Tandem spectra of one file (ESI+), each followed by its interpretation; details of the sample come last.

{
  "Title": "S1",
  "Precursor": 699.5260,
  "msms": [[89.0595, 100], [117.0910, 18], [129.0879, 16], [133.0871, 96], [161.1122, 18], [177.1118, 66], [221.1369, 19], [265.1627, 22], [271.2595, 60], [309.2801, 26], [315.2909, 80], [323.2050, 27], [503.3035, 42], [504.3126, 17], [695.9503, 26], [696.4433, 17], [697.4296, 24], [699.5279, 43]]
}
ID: Best ion formula, uncertain: C36H75O12+. A better scan would help confirm this. It comes off at 414 s.

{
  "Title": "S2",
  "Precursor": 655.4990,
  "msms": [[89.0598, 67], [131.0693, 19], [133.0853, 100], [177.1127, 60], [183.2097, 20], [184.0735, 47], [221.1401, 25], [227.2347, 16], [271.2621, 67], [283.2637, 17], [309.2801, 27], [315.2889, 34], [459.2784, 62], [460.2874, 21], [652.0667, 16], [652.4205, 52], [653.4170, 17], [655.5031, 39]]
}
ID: Small ions: 89.0598 C4H9O2+. Possible markers: 89.0598 (polyethylene glycol unit). No formula scored well. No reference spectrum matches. It comes off at 416 s.

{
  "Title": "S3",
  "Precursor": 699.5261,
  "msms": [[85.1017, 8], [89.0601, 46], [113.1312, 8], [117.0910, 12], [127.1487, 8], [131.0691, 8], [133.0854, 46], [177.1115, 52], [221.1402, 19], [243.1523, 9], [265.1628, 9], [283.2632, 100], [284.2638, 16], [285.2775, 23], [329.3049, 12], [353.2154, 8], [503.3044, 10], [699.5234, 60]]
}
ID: Ion C36H75O12+, likely [M+H]+ of C36H74O12; structure open. (p = 0.89). It comes off at 422 s.
Fragment ions: 85.1017 C6H13+ | 89.0601 C4H9O2+ | 117.0910 C6H13O2+ | 127.1487 C9H19+ | 133.0854 C6H13O3+ | 177.1115 C8H17O4+ | 283.2632 C18H35O2+ | 285.2775 C18H37O2+ | 329.3049 C20H41O3+ | 353.2154 C16H33O8+ | 503.3044 C22H47O12+ | 699.5234 C36H75O12+ (precursor)
Ranked candidates for C36H74O12 [M+H]+: 0.47 CCCCCCCCCCCCCCOCCOCCOCCOCCOCCOCCOCCOCCOCCOCCOCCO | 0.53 something else

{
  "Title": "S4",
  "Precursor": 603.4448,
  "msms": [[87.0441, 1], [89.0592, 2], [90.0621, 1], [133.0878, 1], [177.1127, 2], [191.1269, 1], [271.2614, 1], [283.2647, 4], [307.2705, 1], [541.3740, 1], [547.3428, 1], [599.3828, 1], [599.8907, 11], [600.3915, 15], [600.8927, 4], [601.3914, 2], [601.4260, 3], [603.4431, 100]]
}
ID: Small ions: 89.0592 C4H9O2+, 87.0441 C4H7O2+. No formula scored well. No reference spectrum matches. It comes off at 413 s.

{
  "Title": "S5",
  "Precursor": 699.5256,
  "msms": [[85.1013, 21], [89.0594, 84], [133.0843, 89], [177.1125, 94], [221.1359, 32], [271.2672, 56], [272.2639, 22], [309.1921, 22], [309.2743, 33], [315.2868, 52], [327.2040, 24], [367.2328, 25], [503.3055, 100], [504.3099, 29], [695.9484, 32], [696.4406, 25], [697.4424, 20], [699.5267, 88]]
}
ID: Best ion formula, uncertain: C36H75O12+. A better scan would help confirm this. It comes off at 415 s.

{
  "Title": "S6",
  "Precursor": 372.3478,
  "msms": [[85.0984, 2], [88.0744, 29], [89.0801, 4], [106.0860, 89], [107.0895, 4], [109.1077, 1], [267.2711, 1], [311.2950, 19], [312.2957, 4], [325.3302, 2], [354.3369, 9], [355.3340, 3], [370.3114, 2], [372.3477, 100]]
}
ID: [M+H]+ of C22H45NO3; a weak lead is N,N-bis(2-hydroxyethyl)octadecanamide, CCCCCCCCCCCCCCCCCC(=O)N(CCO)CCO or something close to it. A better scan would help confirm this. (p = 0.62). It comes off at 427 s.
Fragment ions: 106.0860 C4H12NO2+ | 311.2950 C20H39O2+ (C2H7NO lost) | 354.3369 C22H44NO2+ (H2O lost) | 372.3477 C22H46NO3+ (precursor)
Ranked candidates for C22H45NO3 [M+H]+: 0.62 N,N-bis(2-hydroxyethyl)octadecanamide, CCCCCCCCCCCCCCCCCC(=O)N(CCO)CCO | 0.38 something else

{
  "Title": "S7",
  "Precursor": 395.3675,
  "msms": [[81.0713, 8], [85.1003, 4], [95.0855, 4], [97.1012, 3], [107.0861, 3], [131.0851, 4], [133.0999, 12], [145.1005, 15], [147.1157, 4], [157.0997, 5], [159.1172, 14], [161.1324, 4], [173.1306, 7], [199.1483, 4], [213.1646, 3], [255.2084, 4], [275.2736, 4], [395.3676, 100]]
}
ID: Best ion formula, uncertain: C29H47+. (p = 0.88). It comes off at 413 s.
Fragment ions: 85.1003 C6H13+ | 95.0855 C7H11+ | 97.1012 C7H13+ | 107.0861 C8H11+ | 131.0851 C10H11+ | 145.1005 C11H13+ | 147.1157 C11H15+ | 159.1172 C12H15+ | 161.1324 C12H17+ | 199.1483 C15H19+ | 213.1646 C16H21+ | 275.2736 C20H35+ | 395.3676 C29H47+ (precursor)
Ranked candidates: 0.19 Ikshusterol, CCC(CCC(C)C1CCC2C3C(O)C=C4CC(O)CCC4(C)C3CCC12C)C(C)C as [M+H-2H2O]+ | 0.04 Stigmast-4-ene-3,6-diol, CCC(CCC(C)C1CCC2C3CC(O)C4=CC(O)CCC4(C)C3CCC12C)C(C)C as [M+H-2H2O]+ | 0.04 CCC(CCC(C)C1CCC2C3C=CC4=CC=CCC4(C)C3CCC12C)C(C)C as [M+H]+ | 0.73 something else

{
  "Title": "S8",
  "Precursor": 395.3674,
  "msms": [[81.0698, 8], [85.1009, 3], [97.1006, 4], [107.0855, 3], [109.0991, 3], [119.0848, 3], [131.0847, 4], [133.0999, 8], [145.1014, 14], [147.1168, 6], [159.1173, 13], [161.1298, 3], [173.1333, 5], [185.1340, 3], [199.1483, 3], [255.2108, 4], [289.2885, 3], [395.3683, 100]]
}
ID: Best ion formula, uncertain: C29H47+. Likely class: Steroids and steroid derivatives. (p = 0.88). It comes off at 418 s.
Fragment ions: 81.0698 C6H9+ | 85.1009 C6H13+ | 97.1006 C7H13+ | 107.0855 C8H11+ | 119.0848 C9H11+ | 131.0847 C10H11+ | 145.1014 C11H13+ | 147.1168 C11H15+ | 159.1173 C12H15+ | 199.1483 C15H19+ | 255.2108 C19H27+ | 289.2885 C21H37+ | 395.3683 C29H47+ (precursor)
Ranked candidates: 0.19 Ikshusterol, CCC(CCC(C)C1CCC2C3C(O)C=C4CC(O)CCC4(C)C3CCC12C)C(C)C as [M+H-2H2O]+ | 0.04 Stigmast-4-ene-3,6-diol, CCC(CCC(C)C1CCC2C3CC(O)C4=CC(O)CCC4(C)C3CCC12C)C(C)C as [M+H-2H2O]+ | 0.04 CCC(CCC(C)C1CCC2C3C=CC4=CC=CCC4(C)C3CCC12C)C(C)C as [M+H]+ | 0.73 something else

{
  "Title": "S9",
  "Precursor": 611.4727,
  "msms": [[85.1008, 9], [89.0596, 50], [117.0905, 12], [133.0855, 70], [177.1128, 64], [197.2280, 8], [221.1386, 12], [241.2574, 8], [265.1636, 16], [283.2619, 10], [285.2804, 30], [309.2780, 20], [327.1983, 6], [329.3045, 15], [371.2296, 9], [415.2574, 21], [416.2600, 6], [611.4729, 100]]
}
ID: [M+H]+ of C32H66O10; probably CCCCCCCCCCCCCCOCCOCCOCCOCCOCCOCCOCCOCCOCCO or a near isomer. (p = 0.71). It comes off at 425 s.
Fragment ions: 85.1008 C6H13+ | 89.0596 C4H9O2+ | 117.0905 C6H13O2+ | 133.0855 C6H13O3+ | 177.1128 C8H17O4+ | 221.1386 C10H21O5+ | 265.1636 C12H25O6+ | 283.2619 C18H35O2+ | 309.2780 C20H37O2+ | 329.3045 C20H41O3+ | 611.4729 C32H67O10+ (precursor)
Ranked candidates for C32H66O10 [M+H]+: 0.71 CCCCCCCCCCCCCCOCCOCCOCCOCCOCCOCCOCCOCCOCCO | 0.29 something else

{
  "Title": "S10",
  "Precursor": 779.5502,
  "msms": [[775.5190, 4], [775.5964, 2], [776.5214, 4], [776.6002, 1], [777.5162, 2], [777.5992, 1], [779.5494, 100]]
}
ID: Best ion formula, uncertain: C39H80NaO13+. Another ion of the same compound would help confirm this. It comes off at 426 s.

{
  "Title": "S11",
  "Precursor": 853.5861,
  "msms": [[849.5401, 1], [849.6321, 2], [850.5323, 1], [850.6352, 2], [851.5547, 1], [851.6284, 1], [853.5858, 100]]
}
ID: Best ion formula, uncertain: C42H86NaO15+. Another ion of the same compound would help confirm this. It comes off at 410 s.

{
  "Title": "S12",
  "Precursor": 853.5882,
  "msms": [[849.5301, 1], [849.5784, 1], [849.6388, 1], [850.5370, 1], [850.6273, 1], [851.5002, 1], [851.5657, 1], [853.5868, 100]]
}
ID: Best ion formula, uncertain: C42H86NaO15+. Another ion of the same compound would help confirm this. It comes off at 412 s.

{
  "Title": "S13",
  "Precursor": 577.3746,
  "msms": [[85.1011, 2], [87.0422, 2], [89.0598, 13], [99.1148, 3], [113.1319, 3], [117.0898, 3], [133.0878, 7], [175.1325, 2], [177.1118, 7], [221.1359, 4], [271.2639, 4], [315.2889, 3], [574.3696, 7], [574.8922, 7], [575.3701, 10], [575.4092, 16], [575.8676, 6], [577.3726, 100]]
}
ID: Best ion formula, uncertain: C33H53O8+. A better scan would help confirm this. It comes off at 414 s.

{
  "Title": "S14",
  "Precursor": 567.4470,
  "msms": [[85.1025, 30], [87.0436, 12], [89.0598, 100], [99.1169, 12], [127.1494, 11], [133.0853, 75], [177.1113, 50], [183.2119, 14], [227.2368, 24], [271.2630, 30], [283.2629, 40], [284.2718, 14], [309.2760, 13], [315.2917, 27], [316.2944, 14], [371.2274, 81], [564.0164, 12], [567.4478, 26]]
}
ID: Ion C30H63O9+, likely [M+H]+ of C30H62O9; structure open. (p = 0.88). It comes off at 419 s.
Fragment ions: 87.0436 C4H7O2+ | 89.0598 C4H9O2+ | 99.1169 C7H15+ | 133.0853 C6H13O3+ | 177.1113 C8H17O4+ | 227.2368 C15H31O+ | 271.2630 C17H35O2+ | 283.2629 C18H35O2+ | 371.2274 C16H35O9+ | 567.4478 C30H63O9+ (precursor)
Ranked candidates for C30H62O9 [M+H]+: 0.43 CCCCCCCCCCCCCCOCCOCCOCCOCCOCCOCCOCCOCCO | 0.57 something else

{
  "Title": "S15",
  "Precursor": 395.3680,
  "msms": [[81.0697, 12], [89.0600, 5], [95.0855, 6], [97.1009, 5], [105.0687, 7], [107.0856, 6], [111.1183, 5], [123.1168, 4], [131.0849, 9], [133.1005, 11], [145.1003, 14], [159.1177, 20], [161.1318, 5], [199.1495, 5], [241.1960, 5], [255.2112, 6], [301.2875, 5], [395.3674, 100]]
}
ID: Best ion formula, uncertain: C29H47+. (p = 0.88). It comes off at 412 s.
Fragment ions: 81.0697 C6H9+ | 95.0855 C7H11+ | 97.1009 C7H13+ | 107.0856 C8H11+ | 123.1168 C9H15+ | 131.0849 C10H11+ | 133.1005 C10H13+ | 145.1003 C11H13+ | 161.1318 C12H17+ | 241.1960 C18H25+ | 255.2112 C19H27+ | 301.2875 C22H37+ (C7H10 lost) | 395.3674 C29H47+ (precursor)
Ranked candidates: 0.19 Ikshusterol, CCC(CCC(C)C1CCC2C3C(O)C=C4CC(O)CCC4(C)C3CCC12C)C(C)C as [M+H-2H2O]+ | 0.04 Stigmast-4-ene-3,6-diol, CCC(CCC(C)C1CCC2C3CC(O)C4=CC(O)CCC4(C)C3CCC12C)C(C)C as [M+H-2H2O]+ | 0.04 CCC(CCC(C)C1CCC2C3C=CC4=CC=CCC4(C)C3CCC12C)C(C)C as [M+H]+ | 0.73 something else

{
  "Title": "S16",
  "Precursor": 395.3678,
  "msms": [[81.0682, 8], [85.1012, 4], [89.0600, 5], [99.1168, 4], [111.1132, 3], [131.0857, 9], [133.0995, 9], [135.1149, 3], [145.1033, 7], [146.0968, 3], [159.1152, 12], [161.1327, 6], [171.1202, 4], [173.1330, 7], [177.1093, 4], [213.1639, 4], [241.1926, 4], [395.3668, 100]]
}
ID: The ion is C29H47+. A better scan would help confirm this. It comes off at 420 s.

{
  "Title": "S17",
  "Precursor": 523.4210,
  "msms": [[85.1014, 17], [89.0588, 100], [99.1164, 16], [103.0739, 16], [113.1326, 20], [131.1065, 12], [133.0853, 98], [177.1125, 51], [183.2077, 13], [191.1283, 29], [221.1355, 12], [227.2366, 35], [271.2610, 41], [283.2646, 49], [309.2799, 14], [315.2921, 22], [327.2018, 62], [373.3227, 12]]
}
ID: Ion C28H59O8+, likely [M+H]+ of C28H58O8; structure open. (p = 0.88). It comes off at 421 s.
Fragment ions: 85.1014 C6H13+ | 99.1164 C7H15+ | 113.1326 C8H17+ | 131.1065 C7H15O2+ | 191.1283 C9H19O4+ | 227.2366 C15H31O+ | 327.2018 C14H31O8+
Ranked candidates for C28H58O8 [M+H]+: 0.39 CCCCCCCCCCCCOCC(C)OCC(C)OCCOCCOCCOCCOCCO | 0.61 something else

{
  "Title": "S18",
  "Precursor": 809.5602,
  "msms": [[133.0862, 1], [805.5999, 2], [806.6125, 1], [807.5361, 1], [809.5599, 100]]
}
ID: Best ion formula, uncertain: C43H83KN2O7P+. Another ion of the same compound would help confirm this. It comes off at 411 s.

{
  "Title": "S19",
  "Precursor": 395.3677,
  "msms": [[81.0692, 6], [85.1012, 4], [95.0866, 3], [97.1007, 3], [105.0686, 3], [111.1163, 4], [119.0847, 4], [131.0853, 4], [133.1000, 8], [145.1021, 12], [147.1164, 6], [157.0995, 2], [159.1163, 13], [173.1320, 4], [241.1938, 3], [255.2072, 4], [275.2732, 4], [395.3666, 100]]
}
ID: Best ion formula, uncertain: C29H47+. Likely class: Steroids and steroid derivatives. (p = 0.88). It comes off at 418 s.
Fragment ions: 81.0692 C6H9+ | 85.1012 C6H13+ | 97.1007 C7H13+ | 111.1163 C8H15+ | 119.0847 C9H11+ | 131.0853 C10H11+ | 147.1164 C11H15+ | 159.1163 C12H15+ | 173.1320 C13H17+ | 241.1938 C18H25+ | 275.2732 C20H35+ | 395.3666 C29H47+ (precursor)
Ranked candidates: 0.19 Ikshusterol, CCC(CCC(C)C1CCC2C3C(O)C=C4CC(O)CCC4(C)C3CCC12C)C(C)C as [M+H-2H2O]+ | 0.04 Stigmast-4-ene-3,6-diol, CCC(CCC(C)C1CCC2C3CC(O)C4=CC(O)CCC4(C)C3CCC12C)C(C)C as [M+H-2H2O]+ | 0.04 CCC(CCC(C)C1CCC2C3C=CC4=CC=CCC4(C)C3CCC12C)C(C)C as [M+H]+ | 0.73 something else

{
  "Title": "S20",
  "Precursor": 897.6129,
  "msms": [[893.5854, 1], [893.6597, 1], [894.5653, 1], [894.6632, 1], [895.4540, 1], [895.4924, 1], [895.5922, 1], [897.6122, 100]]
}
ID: Best ion formula, uncertain: C44H90NaO16+. Another ion of the same compound would help confirm this. It comes off at 410 s.

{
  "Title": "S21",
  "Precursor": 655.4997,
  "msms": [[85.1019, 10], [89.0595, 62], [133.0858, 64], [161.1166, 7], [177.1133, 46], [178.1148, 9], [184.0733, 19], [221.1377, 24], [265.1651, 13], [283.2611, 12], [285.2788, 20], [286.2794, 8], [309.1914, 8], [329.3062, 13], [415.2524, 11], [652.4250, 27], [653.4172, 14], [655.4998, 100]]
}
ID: Small ions: 133.0858 C6H13O3+, 89.0595 C4H9O2+. Possible markers: 133.0858 (polyethylene glycol unit), 89.0595 (polyethylene glycol unit). No formula scored well. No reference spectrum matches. It comes off at 423 s.

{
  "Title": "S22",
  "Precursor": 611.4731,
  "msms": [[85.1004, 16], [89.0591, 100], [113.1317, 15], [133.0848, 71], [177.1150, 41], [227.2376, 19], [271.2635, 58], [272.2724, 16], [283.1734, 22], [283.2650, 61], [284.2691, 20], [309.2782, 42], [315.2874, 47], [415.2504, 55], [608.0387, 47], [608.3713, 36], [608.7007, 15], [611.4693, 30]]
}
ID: Best ion formula, uncertain: C32H67O10+. A better scan would help confirm this. It comes off at 417 s.

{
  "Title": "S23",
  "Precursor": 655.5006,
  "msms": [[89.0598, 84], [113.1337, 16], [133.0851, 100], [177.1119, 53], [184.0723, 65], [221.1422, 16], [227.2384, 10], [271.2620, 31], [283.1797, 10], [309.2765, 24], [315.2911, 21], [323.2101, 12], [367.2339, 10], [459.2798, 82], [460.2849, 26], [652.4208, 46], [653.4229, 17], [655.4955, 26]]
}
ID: Small ions: 89.0598 C4H9O2+. Possible markers: 89.0598 (polyethylene glycol unit). No formula scored well. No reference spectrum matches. It comes off at 417 s.

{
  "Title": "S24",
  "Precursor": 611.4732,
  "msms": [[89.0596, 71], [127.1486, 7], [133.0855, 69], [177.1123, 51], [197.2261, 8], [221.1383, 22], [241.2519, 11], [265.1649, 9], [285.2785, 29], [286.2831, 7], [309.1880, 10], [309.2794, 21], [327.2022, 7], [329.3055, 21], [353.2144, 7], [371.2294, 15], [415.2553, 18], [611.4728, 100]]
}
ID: [M+H]+ of C32H66O10; probably CCCCCCCCCCCCCCOCCOCCOCCOCCOCCOCCOCCOCCOCCO or a near isomer. Likely class: Organooxygen compounds. (p = 0.71). It comes off at 424 s.
Fragment ions: 89.0596 C4H9O2+ | 127.1486 C9H19+ | 133.0855 C6H13O3+ | 177.1123 C8H17O4+ | 197.2261 C14H29+ | 221.1383 C10H21O5+ | 241.2519 C16H33O+ | 265.1649 C12H25O6+ | 285.2785 C18H37O2+ | 309.2794 C20H37O2+ | 327.2022 C14H31O8+ | 329.3055 C20H41O3+ | 415.2553 C18H39O10+ | 611.4728 C32H67O10+ (precursor)
Ranked candidates for C32H66O10 [M+H]+: 0.71 CCCCCCCCCCCCCCOCCOCCOCCOCCOCCOCCOCCOCCOCCO | 0.29 something else

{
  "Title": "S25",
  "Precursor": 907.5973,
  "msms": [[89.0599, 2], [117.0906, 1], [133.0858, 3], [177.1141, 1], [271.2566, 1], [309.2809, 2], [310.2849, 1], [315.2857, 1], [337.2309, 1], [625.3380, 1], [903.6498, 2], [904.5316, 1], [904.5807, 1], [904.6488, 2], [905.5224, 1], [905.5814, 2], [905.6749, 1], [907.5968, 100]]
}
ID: Small ions: 133.0858 C6H13O3+, 89.0599 C4H9O2+. Possible markers: 133.0858 (polyethylene glycol unit), 89.0599 (polyethylene glycol unit). No formula scored well. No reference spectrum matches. It comes off at 429 s.
